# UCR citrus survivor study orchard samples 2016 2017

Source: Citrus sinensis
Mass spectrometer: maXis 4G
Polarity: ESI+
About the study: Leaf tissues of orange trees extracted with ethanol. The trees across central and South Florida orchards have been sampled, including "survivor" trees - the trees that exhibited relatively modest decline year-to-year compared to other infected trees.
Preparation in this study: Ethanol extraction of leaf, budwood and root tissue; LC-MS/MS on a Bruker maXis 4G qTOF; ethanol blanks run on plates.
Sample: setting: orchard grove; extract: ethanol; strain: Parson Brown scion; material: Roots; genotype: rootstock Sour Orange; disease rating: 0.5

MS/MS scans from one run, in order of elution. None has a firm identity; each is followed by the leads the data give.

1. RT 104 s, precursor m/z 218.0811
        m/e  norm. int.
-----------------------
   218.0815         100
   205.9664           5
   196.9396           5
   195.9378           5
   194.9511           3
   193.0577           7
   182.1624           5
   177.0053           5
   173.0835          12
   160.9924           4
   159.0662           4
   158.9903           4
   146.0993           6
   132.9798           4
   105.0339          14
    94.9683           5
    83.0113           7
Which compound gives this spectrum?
Best ion formula, uncertain: C12H12NO3+. A better scan would help confirm this.

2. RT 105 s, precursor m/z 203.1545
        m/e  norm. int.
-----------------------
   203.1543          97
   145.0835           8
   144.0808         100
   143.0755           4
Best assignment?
Ion C13H19N2+, likely [M+H]+ of C13H18N2; structure open. A better scan would help confirm this. Confidence 0.85.
Structure candidates for C13H18N2 [M+H]+, most likely first: N-[1-(1H-indol-3-yl)ethyl]propan-1-amine, CCCNC(C)c1c[nH]c2ccccc12 0.04 | N-Isopropyltryptamine, CC(C)NCCc1c[nH]c2ccccc12 0.04 | N-[1-(1H-indol-3-yl)ethyl]propan-2-amine, CC(C)NC(C)c1c[nH]c2ccccc12 0.03 | not listed 0.89
Annotated peaks: 144.0808 C10H10N+ (loss of C3H9N) | 203.1543 C13H19N2+ precursor

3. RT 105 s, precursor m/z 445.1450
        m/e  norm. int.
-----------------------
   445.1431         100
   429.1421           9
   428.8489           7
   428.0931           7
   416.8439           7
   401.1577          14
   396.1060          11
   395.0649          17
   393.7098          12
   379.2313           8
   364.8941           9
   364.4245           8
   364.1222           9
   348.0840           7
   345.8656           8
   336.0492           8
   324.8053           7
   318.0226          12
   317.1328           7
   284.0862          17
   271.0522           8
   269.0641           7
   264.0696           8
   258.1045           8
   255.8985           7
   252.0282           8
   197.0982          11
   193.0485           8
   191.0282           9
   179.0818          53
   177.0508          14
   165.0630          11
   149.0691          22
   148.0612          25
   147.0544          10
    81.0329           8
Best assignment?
Best ion formula, uncertain: C18H25N2O11+. This ion alone may not settle the call. Confidence 0.59.
Annotated peaks: 81.0329 C5H5O+ | 147.0544 C8H7N2O+ | 148.0612 C5H10NO4+ | 177.0508 C5H9N2O5+ | 179.0818 C9H11N2O2+ | 191.0282 C5H7N2O6+ | 193.0485 C10H9O4+ | 264.0696 C9H14NO8+ (loss of C9H11NO3) | 269.0641 C12H13O7+ (loss of C6H12N2O4) | 317.1328 C13H21N2O7+ (loss of C5H4O4) | 364.1222 C14H22NO10+ (loss of C4H3NO) | 401.1577 C17H25N2O9+ (loss of CO2) | 445.1431 C18H25N2O11+ precursor

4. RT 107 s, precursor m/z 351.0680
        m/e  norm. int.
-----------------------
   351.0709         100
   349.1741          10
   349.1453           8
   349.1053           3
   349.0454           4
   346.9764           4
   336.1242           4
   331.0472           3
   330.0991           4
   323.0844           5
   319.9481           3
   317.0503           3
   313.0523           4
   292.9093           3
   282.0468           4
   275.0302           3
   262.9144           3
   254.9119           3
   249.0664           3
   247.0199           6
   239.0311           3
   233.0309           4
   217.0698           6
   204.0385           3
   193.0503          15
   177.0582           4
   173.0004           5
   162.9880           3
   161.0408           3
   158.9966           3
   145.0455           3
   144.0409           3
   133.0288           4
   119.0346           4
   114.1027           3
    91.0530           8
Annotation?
Best ion formula, uncertain: C14H16NaO9+. This ion alone may not settle the call.

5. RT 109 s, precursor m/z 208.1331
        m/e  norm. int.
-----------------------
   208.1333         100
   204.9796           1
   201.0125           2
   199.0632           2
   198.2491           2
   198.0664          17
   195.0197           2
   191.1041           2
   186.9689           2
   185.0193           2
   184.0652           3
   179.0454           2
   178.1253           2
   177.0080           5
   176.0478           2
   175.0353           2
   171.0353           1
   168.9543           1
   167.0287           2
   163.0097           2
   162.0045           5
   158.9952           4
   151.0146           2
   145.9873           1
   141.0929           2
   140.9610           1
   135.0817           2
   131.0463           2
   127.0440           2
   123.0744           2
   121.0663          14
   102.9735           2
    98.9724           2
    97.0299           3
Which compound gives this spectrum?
Best ion formula, uncertain: C12H18NO2+.

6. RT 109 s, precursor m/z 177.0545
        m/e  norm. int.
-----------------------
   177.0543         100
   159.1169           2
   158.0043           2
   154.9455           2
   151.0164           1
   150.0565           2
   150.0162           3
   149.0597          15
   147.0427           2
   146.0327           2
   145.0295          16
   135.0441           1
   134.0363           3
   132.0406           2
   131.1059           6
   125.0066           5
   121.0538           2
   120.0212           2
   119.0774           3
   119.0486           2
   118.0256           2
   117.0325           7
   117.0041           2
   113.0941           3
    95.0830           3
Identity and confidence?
Ion C10H9O3+, likely [M+H]+ of C10H8O3; structure open. Confidence 0.88.
Annotated peaks: 117.0325 C8H5O+ (loss of C2H4O2) | 119.0486 C8H7O+ (loss of C2H2O2) | 135.0441 C8H7O2+ (loss of C2H2O) | 145.0295 C9H5O2+ (loss of CH4O) | 147.0427 C9H7O2+ (loss of CH2O) | 149.0597 C9H9O2+ (loss of CO) | 177.0543 C10H9O3+ precursor

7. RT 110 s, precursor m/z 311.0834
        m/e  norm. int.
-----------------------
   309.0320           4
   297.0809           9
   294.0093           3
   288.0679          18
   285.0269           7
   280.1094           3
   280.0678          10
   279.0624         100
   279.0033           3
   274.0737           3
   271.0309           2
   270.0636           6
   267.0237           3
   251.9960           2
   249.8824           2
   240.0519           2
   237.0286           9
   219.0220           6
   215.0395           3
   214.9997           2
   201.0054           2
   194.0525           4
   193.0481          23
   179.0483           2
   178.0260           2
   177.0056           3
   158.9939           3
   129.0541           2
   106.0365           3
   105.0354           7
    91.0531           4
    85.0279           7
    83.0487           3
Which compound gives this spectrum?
Likely metal adduct ion. Confidence 0.61.

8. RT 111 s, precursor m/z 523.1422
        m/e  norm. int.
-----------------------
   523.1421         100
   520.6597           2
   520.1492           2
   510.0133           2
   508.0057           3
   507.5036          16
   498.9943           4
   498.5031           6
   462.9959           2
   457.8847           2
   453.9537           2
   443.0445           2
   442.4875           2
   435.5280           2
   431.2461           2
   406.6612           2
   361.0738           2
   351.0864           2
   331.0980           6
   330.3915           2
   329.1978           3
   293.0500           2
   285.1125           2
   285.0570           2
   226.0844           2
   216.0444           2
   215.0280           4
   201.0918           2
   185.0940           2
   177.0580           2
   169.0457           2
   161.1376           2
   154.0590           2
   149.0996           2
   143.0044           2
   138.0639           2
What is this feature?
Ion formula C22H28NaO13+; adduct and structure open. A better scan would help confirm this.
